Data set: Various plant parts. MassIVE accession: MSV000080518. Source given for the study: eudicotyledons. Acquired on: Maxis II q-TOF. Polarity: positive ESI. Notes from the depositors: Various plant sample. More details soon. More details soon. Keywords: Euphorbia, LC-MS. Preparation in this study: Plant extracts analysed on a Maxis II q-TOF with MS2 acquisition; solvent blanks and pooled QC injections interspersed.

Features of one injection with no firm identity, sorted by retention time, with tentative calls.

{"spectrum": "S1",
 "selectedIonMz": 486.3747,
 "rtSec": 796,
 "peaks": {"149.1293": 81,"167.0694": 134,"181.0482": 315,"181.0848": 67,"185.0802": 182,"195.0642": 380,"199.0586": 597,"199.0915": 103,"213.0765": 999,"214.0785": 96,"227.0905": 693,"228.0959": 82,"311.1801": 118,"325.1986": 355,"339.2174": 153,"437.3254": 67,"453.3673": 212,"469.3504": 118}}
Mass differences fit NH3 to 469.3504.

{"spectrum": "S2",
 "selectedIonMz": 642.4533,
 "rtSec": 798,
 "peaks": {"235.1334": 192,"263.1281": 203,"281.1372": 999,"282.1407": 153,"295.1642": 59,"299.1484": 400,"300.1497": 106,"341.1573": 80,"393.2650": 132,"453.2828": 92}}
Formula candidates: C35H64NO9+ 0.10.

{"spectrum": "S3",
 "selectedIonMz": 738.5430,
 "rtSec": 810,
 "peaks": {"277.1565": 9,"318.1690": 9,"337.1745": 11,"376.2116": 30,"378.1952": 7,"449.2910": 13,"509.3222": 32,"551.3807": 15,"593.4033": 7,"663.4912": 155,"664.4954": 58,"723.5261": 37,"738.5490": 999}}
Composition C40H77NNaO9+; not identified further. This ion alone may not settle the call.

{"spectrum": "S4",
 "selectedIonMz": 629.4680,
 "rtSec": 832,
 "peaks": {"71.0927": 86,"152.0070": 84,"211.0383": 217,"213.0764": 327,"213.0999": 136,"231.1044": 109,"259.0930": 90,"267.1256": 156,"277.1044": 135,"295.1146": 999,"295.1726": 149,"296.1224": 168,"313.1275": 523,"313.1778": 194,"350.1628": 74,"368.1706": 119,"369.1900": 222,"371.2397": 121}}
Tentative composition C38H62NO6+. The selected precursor is its M+1 isotope peak. (p = 0.50)

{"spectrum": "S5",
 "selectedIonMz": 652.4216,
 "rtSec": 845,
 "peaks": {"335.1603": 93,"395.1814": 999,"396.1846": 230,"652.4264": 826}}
Formula candidates: C32H63NO10P+ 0.16.

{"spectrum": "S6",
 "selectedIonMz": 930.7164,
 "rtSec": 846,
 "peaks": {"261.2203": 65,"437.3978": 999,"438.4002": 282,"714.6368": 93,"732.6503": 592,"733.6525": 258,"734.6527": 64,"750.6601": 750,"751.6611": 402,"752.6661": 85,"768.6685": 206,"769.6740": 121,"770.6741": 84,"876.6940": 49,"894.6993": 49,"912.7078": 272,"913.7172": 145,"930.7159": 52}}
Mass differences fit H2O to 912.7078, C6H10O5 to 768.6685.

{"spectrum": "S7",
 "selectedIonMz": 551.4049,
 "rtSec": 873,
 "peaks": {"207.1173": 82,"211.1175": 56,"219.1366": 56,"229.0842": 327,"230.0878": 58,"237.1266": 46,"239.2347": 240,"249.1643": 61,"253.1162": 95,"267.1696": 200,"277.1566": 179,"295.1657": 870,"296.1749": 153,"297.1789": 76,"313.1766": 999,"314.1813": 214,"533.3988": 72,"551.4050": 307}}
Tentative composition C36H55O4+. (p = 0.84).
Fragment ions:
- 207.1173: C16H15+
- 219.1366: C14H19O2+
- 229.0842: C14H13O3+
- 237.1266: C17H17O+
- 239.2347: C16H31O+
- 249.1643: C19H21+
- 277.1566: C20H21O+
- 295.1657: C20H23O2+
- 313.1766: C20H25O3+
- 533.3988: C36H53O3+ loss of H2O
- 551.4050: C36H55O4+ (precursor)

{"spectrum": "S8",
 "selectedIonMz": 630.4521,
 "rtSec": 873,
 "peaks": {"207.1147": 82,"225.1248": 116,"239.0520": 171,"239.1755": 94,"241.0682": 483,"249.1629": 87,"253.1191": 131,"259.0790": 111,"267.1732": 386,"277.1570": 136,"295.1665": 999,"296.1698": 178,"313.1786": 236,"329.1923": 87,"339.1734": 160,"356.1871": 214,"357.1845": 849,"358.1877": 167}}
Formula candidates: C33H64N3O6S+ 0.12.

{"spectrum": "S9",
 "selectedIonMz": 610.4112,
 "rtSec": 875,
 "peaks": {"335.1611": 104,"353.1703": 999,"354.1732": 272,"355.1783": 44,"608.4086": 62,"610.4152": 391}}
Formula candidates: C37H56NO6+ 0.20; C30H61NO9P+ 0.12.

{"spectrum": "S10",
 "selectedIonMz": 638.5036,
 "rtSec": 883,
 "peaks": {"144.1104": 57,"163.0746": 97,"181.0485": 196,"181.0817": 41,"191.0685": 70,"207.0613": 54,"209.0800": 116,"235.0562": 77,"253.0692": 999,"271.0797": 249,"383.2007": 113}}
Tentative composition C37H68NO7+. This scan alone may not settle the call. (p = 0.57).
Fragment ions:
- 163.0746: C10H11O2+
- 181.0485: C9H9O4+
- 191.0685: C11H11O3+
- 209.0800: C11H13O4+
- 253.0692: C12H13O6+
- 271.0797: C12H15O7+

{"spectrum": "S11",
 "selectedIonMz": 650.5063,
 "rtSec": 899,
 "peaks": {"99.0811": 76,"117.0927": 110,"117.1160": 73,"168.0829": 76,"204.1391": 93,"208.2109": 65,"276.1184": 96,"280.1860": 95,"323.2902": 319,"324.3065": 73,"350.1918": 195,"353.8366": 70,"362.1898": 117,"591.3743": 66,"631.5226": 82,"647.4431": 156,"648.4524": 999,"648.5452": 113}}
Tentative composition C38H68NO7+. This scan alone may not settle the call. Much of the strong signal is not assigned to this ion.

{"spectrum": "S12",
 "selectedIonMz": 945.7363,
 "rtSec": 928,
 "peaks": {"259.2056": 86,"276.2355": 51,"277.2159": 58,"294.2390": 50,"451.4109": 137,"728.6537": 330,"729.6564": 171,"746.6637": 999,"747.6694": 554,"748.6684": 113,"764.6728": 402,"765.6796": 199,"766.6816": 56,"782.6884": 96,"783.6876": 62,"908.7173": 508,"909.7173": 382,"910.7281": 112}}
Mass differences fit 2 H2O to 909.7173, C6H12O6 to 765.6796.

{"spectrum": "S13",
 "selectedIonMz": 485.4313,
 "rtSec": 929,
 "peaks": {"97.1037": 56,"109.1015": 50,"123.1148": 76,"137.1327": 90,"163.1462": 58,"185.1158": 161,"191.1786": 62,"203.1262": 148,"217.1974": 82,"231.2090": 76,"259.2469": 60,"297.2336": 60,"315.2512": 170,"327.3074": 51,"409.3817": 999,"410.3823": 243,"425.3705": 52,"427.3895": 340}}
Formula candidates: C28H57N2O4+ 0.39. Fragments with one fitting formula: 137.1327 C10H17+.

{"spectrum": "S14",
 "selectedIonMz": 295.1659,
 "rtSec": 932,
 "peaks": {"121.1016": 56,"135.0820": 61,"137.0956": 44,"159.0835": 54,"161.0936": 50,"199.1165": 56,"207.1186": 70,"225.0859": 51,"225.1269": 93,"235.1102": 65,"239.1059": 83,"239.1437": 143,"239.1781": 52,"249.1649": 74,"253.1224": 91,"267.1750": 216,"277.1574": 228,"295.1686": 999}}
Formula candidates: C20H23O2+ 0.67. If C20H23O2+: peaks explained: 277.1574 C20H21O+, 267.1750 C19H23O+, 253.1224 C17H17O2+, 249.1649 C19H21+, 239.1781 C18H23+, 239.1437 C17H19O+, 239.1059 C16H15O2+, 235.1102 C17H15O+, 225.1269 C16H17O+, 207.1186 C16H15+, 137.0956 C9H13O+, 135.0820 C9H11O+, 121.1016 C9H13+.

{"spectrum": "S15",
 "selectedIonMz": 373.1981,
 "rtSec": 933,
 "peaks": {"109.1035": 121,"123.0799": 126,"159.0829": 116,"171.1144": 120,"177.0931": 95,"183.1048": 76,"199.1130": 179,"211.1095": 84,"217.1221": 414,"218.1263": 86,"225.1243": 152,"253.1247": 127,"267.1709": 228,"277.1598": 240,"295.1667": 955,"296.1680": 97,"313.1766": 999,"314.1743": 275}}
Tentative composition C22H29O5+. (p = 0.55).
Fragment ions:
- 123.0799: C8H11O+
- 171.1144: C13H15+
- 199.1130: C14H15O+
- 211.1095: C15H15O+
- 217.1221: C14H17O2+
- 225.1243: C16H17O+
- 253.1247: C17H17O2+
- 267.1709: C19H23O+
- 277.1598: C20H21O+ loss of C2H8O4
- 295.1667: C20H23O2+ loss of C2H6O3
- 313.1766: C20H25O3+ loss of C2H4O2
